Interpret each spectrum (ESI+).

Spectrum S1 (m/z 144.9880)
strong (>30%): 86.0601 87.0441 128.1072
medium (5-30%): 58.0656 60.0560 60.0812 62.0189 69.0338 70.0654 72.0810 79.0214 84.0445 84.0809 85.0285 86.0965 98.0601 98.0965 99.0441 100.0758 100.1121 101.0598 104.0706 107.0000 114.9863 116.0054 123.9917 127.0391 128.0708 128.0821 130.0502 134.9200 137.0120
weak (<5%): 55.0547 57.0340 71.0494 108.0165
No annotation. Elutes at 0.3 min.

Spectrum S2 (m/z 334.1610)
strong (>30%): 86.0965 [C5H12N+] 173.1287 [C8H17N2O2+ (C5H7NO5 lost)] 201.1238 [C9H17N2O3+ (C4H7NO4 lost)]
medium (5-30%): 60.0448 [C2H6NO+] 72.0810 [C4H10N+] 74.0603 [C3H8NO+] 84.0809 [C5H10N+] 87.0554 [C3H7N2O+] 101.0710 [C4H9N2O+] 128.1073 [C7H14NO+] 171.0766 [C7H11N2O3+ (C6H13NO4 lost)] 174.1320 187.1444 [C9H19N2O2+ (C4H5NO5 lost)] 189.0872 [C7H13N2O4+ (C6H11NO3 lost)] 215.1391 [C10H19N2O3+ (C3H5NO4 lost)] 217.0818 [C8H13N2O5+ (C5H11NO2 lost)] 281.1492
weak (<5%): 118.0864 [C5H12NO2+] 143.1181 150.0585 188.1478 200.1285
C13H24N3O7+; most likely C13H23N3O7 as [M+H]+. No structure assigned. Elutes at 0.5 min.
Chance of each structure for C13H23N3O7 [M+H]+: Ser-Leu-Asp, CC(C)CC(NC(=O)C(N)CO)C(=O)NC(CC(=O)O)C(=O)O, p=11%; Ser-Ile-Asp, CCC(C)C(NC(=O)C(N)CO)C(=O)NC(CC(=O)O)C(=O)O, p=3%; something else, p=86%

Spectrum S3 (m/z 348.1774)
strong (>30%): 72.0810 [C4H10N+] 86.0965 [C5H12N+] 150.0915 [C9H12NO+ (C5H14N2O6 lost)] 173.1286 [C8H17N2O2+ (C6H9NO5 lost)] 186.1128 [C9H16NO3+ (C5H10N2O4 lost)] 187.1444 [C9H19N2O2+ (C5H7NO5 lost)] 201.1238 [C9H17N2O3+ (C5H9NO4 lost)] 295.1652
medium (5-30%): 74.0603 [C3H8NO+] 84.0445 [C4H6NO+] 84.0809 [C5H10N+] 101.0711 [C4H9N2O+] 102.0550 [C4H8NO2+] 118.0863 [C5H12NO2+] 120.0809 [C8H10N+] 130.0502 [C5H8NO3+] 140.0708 [C7H10NO2+] 148.0605 [C5H10NO4+] 152.1069 [C9H14NO+ (C5H12N2O6 lost)] 166.0863 [C9H12NO2+ (C5H14N2O5 lost)] 168.1020 [C9H14NO2+ (C5H12N2O5 lost)] 183.1130 [C9H15N2O2+ (C5H11NO5 lost)] 185.0924 [C8H13N2O3+ (C6H13NO4 lost)] 196.0975 [C10H14NO3+ (C4H12N2O4 lost)] 200.1396 [C9H18N3O2+ (C5H8O5 lost)] 203.1028 [C8H15N2O4+ (C6H11NO3 lost)] 215.1386 [C10H19N2O3+ (C4H7NO4 lost)] 216.0882 227.1397 [C11H19N2O3+ (C3H7NO4 lost)] 229.1187 [C10H17N2O4+ (C4H9NO3 lost)] 230.0792 231.0974 [C9H15N2O5+ (C5H11NO2 lost)] 249.1594 296.1684 313.1758 331.1862
C14H26N3O7+; most likely C14H25N3O7 as [M+H]+. No structure assigned. Class: Polypeptides. Elutes at 0.5 min.

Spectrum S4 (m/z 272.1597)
strong (>30%): 70.0654 [C4H8N+] 72.0810 [C4H10N+] 86.0965 [C5H12N+ (C7H10N2O4 lost)] 100.0757 [C5H10NO+ (C7H12N2O3 lost)] 116.0707 [C5H10NO2+ (C7H12N2O2 lost)] 157.1336 [C8H17N2O+ (C4H5NO3 lost)] 173.0923 [C7H13N2O3+ (C5H9NO lost)]
medium (5-30%): 69.0702 [C5H9+] 81.0338 [C5H5O+ (C7H17N3O3 lost)] 84.0446 [C4H6NO+ (C8H16N2O3 lost)] 84.0809 [C5H10N+ (C7H12N2O4 lost)] 97.0285 [C5H5O2+ (C7H17N3O2 lost)] 99.0442 [C5H7O2+ (C7H15N3O2 lost)] 120.0810 [C8H10N+ (C4H12N2O4 lost)] 126.0916 [C7H12NO+ (C5H10N2O3 lost)] 127.0866 [C6H11N2O+ (C6H11NO3 lost)] 129.1025 [C6H13N2O+ (C6H9NO3 lost)] 130.0865 [C6H12NO2+ (C6H10N2O2 lost)] 133.0318 136.0762 [C8H10NO+ (C4H12N2O3 lost)] 141.0662 [C6H9N2O2+ (C6H13NO2 lost)] 155.0815 [C7H11N2O2+ (C5H11NO2 lost)] 175.1192 185.1288 [C9H17N2O2+ (C3H5NO2 lost)] 215.1393 [C10H19N2O3+ (C2H3NO lost)] 225.1232 [C11H17N2O3+ (CH5NO lost)] 255.1338 [C12H19N2O4+ (NH3 lost)] 272.1605 [C12H22N3O4+ precursor]
weak (<5%): 109.0649 [C7H9O+ (C5H13N3O3 lost)] 128.0712 [C6H10NO2+ (C6H12N2O2 lost)] 169.0972 [C8H13N2O2+ (C4H9NO2 lost)] 170.0816 [C8H12NO3+ (C4H10N2O lost)] 185.0932 [C8H13N2O3+ (C4H9NO lost)] 227.1385 [C11H19N2O3+ (CH3NO lost)] 238.1439 256.1067
Ion formula probably C12H22N3O4+. A better scan would help confirm this. Elutes at 0.5 min.
Chance of each structure for C12H21N3O4 [M+H]+: Val-Gly-Pro, CC(C)C(N)C(=O)NCC(=O)N1CCCC1C(=O)O, p=5%; Gly-Val-Pro, CC(C)C(NC(=O)CN)C(=O)N1CCCC1C(=O)O, p=5%; something else, p=90%

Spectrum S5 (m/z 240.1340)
strong (>30%): 194.1293 [C10H16N3O+ (CH2O2 lost)] 240.1343 [C11H18N3O3+ precursor]
medium (5-30%): 83.0605 [C4H7N2+ (C7H11NO3 lost)] 193.9304 195.1327
weak (<5%): 84.0444 [C4H6NO+ (C7H12N2O2 lost)] 84.0809 89.0597 141.0661 [C6H9N2O2+ (C5H9NO lost)] 142.9482 163.0754 170.9142 188.9250 195.0656 195.1239 211.9406
C11H18N3O3+; most likely C11H17N3O3 as [M+H]+. No structure assigned. Elutes at 0.7 min.

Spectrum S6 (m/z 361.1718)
strong (>30%): 86.0965 [C5H12N+] 88.0394 [C3H6NO2+] 185.0560 [C7H9N2O4+ (C7H16N2O3 lost)] 230.0770 [C8H12N3O5+ (C6H13NO2 lost)]
medium (5-30%): 60.0561 72.0811 [C4H10N+] 84.0809 [C5H10N+] 86.0349 87.0554 [C3H7N2O+] 87.0999 98.0239 [C4H4NO2+] 128.9097 132.1021 [C6H14NO2+] 137.0601 [C8H9O2+] 141.0661 [C6H9N2O2+] 143.0453 [C5H7N2O3+] 166.0864 [C9H12NO2+ (C5H13N3O5 lost)] 167.0453 [C7H7N2O3+ (C7H18N2O4 lost)] 181.0503 184.0723 [C7H10N3O3+ (C7H15NO4 lost)] 185.1655 [C10H21N2O+ (C4H4N2O6 lost)] 195.0403 [C8H7N2O4+ (C6H18N2O3 lost)] 201.1237 [C9H17N2O3+ (C5H8N2O4 lost)] 202.0827 [C7H12N3O4+ (C7H13NO3 lost)] 203.0666 [C7H11N2O5+ (C7H14N2O2 lost)] 212.0672 [C8H10N3O4+ (C6H15NO3 lost)] 212.0923 [C10H14NO4+ (C4H11N3O3 lost)] 213.0508 [C8H9N2O5+ (C6H16N2O2 lost)] 215.0482 231.0612 [C8H11N2O6+ (C6H14N2O lost)] 247.1291 [C10H19N2O5+ (C4H6N2O2 lost)] 264.8967 278.1136 [C13H16N3O4+ (CH9NO3 lost)] 282.9069 327.1184 343.1616 [C14H23N4O6+ (H2O lost)]
C14H25N4O7+; most likely C14H24N4O7 as [M+H]+. No structure assigned. Elutes at 0.7 min.
Chance of each structure for C14H24N4O7 [M+H]+: Asn-Asp-Ile, CCC(C)C(NC(=O)C(CC(=O)O)NC(=O)C(N)CC(N)=O)C(=O)O, p=30%; Asn-Asp-Leu, CC(C)CC(NC(=O)C(CC(=O)O)NC(=O)C(N)CC(N)=O)C(=O)O, p=3%; something else, p=67%

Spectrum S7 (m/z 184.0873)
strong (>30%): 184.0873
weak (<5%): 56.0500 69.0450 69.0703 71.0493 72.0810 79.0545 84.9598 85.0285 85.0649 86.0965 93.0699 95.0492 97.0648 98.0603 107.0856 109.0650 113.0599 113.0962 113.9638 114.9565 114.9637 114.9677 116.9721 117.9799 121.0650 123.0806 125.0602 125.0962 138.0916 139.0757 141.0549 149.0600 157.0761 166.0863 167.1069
Mass differences fit HCN to 157.0761. Fragments with one fitting formula: 157.0761 C10H9N2+, 123.0806 C8H11O+, 121.0650 C8H9O+, 109.0650 C7H9O+, 107.0856 C8H11+, 93.0699 C7H9+, 79.0545 C6H7+, 72.0810 C4H10N+, 69.0703 C5H9+, 56.0500 C3H6N+. Elutes at 0.8 min.

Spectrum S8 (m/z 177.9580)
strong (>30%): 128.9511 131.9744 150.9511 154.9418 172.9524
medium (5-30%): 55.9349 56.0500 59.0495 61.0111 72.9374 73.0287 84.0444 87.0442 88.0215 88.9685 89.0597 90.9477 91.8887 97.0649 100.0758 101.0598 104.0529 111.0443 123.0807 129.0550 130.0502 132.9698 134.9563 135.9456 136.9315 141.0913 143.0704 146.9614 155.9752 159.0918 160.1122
Reads as inorganic or metal-containing ion. A better scan would help confirm this. Elutes at 0.9 min.

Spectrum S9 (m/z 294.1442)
strong (>30%): 83.0605 [C4H7N2+] 84.0445 [C4H6NO+] 120.0810 [C8H10N+ (C6H10N2O4 lost)] 166.0864 [C9H12NO2+ (C5H8N2O2 lost)] 231.1127 [C13H15N2O2+ (CH5NO2 lost)] 276.1343 [C14H18N3O3+ (H2O lost)] 277.1183 [C14H17N2O4+ (NH3 lost)]
medium (5-30%): 70.0654 [C4H8N+] 84.0809 [C5H10N+] 86.0965 [C5H12N+] 101.0710 [C4H9N2O+ (C10H11NO3 lost)] 121.0846 125.0963 [C8H13O+ (C6H7N3O3 lost)] 129.0660 [C5H9N2O2+ (C9H11NO2 lost)] 137.0463 155.1178 [C8H15N2O+ (C6H5NO3 lost)] 164.0931 186.0918 [C12H12NO+ (C2H8N2O3 lost)] 191.1183 [C11H15N2O+ (C3H5NO3 lost)] 201.1243 [C9H17N2O3+ (C5H3NO lost)] 230.1291 [C13H16N3O+ (CH2O2 + H2O lost)] 232.1162 277.1368 278.1224
weak (<5%): 93.9090 107.0857 116.1461 123.0926 [C7H11N2+ (C7H9NO4 lost)] 167.0894 172.9526 185.0625 223.1085 [C11H15N2O3+ (C3H5NO lost)] 226.9433 233.1176 255.9544 257.7383
Tentatively Gln-Phe, NC(=O)CCC(N)C(=O)NC(Cc1ccccc1)C(=O)O or a related isomer (C14H19N3O4, [M+H]+). Elutes at 0.9 min.
Chance of each structure for C14H19N3O4 [M+H]+: Gln-Phe, NC(=O)CCC(N)C(=O)NC(Cc1ccccc1)C(=O)O, p=67%; something else, p=33%

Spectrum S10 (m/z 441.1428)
strong (>30%): 94.0652 [C6H8N+] 108.0445 [C6H6NO+] 124.0873 [C6H10N3+] 204.0440 441.1445 [C18H25N4O7S+ precursor]
medium (5-30%): 85.0284 [C4H5O2+] 92.0496 [C6H6N+] 95.0833 139.1414 216.9442 220.0967 [C12H14NO3+] 254.1022 [C12H16NO5+ (C6H9N3O2S lost)] 279.0910 [C12H15N4O2S+ (C6H10O5 lost)] 288.8242 389.0382
[M+H]+ of C18H24N4O7S; best candidate, uncertain: Cc1cc(C)nc(NS(=O)(=O)c2ccc(NC3OC(CO)C(O)C(O)C3O)cc2)n1. Class: Benzene and substituted derivatives. Elutes at 1.0 min.
Chance of each structure for C18H24N4O7S [M+H]+: Cc1cc(C)nc(NS(=O)(=O)c2ccc(NC3OC(CO)C(O)C(O)C3O)cc2)n1, p=70%; something else, p=30%

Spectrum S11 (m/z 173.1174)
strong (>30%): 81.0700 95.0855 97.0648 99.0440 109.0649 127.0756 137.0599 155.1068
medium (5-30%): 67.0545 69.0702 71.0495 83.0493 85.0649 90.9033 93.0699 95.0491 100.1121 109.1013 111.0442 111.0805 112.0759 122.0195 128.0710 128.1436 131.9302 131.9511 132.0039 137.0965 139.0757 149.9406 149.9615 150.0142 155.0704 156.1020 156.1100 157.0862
Mass differences fit H2O to 155.1068, 2 H2O to 137.0965, C2H6O to 127.0756, CH2O2 + H2O to 109.1013. Fragments with one fitting formula: 157.0862 C8H13O3+, 155.1068 C9H15O2+, 128.0710 C6H10NO2+, 127.0756 C7H11O2+, 112.0759 C6H10NO+, 111.0805 C7H11O+, 109.1013 C8H13+, 100.1121 C6H14N+, 99.0440 C5H7O2+, 97.0648 C6H9O+, 95.0855 C7H11+, 85.0649 C5H9O+, 83.0493 C5H7O+, 81.0700 C6H9+, 71.0495 C4H7O+, 69.0702 C5H9+, 67.0545 C5H7+. Elutes at 1.5 min.

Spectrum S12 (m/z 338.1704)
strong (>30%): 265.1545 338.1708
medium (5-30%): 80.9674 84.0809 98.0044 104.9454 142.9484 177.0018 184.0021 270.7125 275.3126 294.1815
Mass differences fit CO2 to 294.1815. Fragments with one fitting formula: 84.0809 C5H10N+. Elutes at 1.6 min.

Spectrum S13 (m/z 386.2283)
strong (>30%): 110.0713 [C5H8N3+] 386.2286 [C18H32N3O6+ precursor]
medium (5-30%): 91.8882 95.0606 [C5H7N2+] 112.0869 [C5H10N3+] 156.0769 [C6H10N3O2+] 190.1723 [C14H22+•] 196.0882 [C14H12O+•] 340.2231 [C17H30N3O4+ (CH2O2 lost)]
weak (<5%): 66.9880 188.2168
Ion formula probably C18H32N3O6+. Elutes at 1.9 min.

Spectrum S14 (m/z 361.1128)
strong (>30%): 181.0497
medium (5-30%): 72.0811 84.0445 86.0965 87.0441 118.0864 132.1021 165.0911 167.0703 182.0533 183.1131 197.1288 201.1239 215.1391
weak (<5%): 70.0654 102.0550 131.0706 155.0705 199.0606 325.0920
Mass differences fit C6H12O6 to 181.0497. Fragments with one fitting formula: 132.1021 C6H14NO2+, 118.0864 C5H12NO2+, 87.0441 C4H7O2+, 86.0965 C5H12N+, 84.0445 C4H6NO+, 72.0811 C4H10N+. Elutes at 2.2 min.

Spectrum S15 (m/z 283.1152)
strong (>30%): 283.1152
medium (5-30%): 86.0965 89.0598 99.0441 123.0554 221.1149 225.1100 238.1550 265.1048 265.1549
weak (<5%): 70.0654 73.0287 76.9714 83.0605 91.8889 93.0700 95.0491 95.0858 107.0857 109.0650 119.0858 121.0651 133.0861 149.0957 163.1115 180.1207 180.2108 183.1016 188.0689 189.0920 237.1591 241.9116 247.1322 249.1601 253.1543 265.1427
Mass differences fit H2O to 265.1048. Fragments with one fitting formula: 133.0861 C6H13O3+, 123.0554 C6H7N2O+, 121.0651 C8H9O+, 119.0858 C9H11+, 109.0650 C7H9O+, 107.0857 C8H11+, 99.0441 C5H7O2+, 95.0858 C7H11+, 95.0491 C6H7O+, 93.0700 C7H9+, 89.0598 C4H9O2+, 86.0965 C5H12N+, 83.0605 C4H7N2+, 73.0287 C3H5O2+, 70.0654 C4H8N+. Elutes at 2.2 min.

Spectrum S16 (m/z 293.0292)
strong (>30%): 219.0288 [C11H7O5+ (C2H2O3 lost)] 293.0291 [C13H9O8+ precursor]
medium (5-30%): 88.0394 191.0341 [C10H7O4+ (C3H2O4 lost)] 205.0133 220.0322 226.1437 247.0237 [C12H7O6+ (CH2O2 lost)] 275.0183 [C13H7O7+ (H2O lost)]
weak (<5%): 60.0448 163.0388 [C9H7O3+ (C4H2O5 lost)] 207.0294 248.0268 265.0342
C13H9O8+; most likely C13H8O8 as [M+H]+. No structure assigned. Elutes at 2.2 min.
Chance of each structure for C13H8O8 [M+H]+: Brevifolincarboxylic acid, O=C1CC(C(=O)O)c2c1oc(=O)c1cc(O)c(O)c(O)c21, p=14%; O=C(O)C1Cc2c(oc(=O)c3cc(O)c(O)c(O)c23)C1=O, p=12%; O=C(O)Cc1c2c3c(cc(O)c(O)c3oc1=O)C(=O)OC2, p=9%; something else, p=65%

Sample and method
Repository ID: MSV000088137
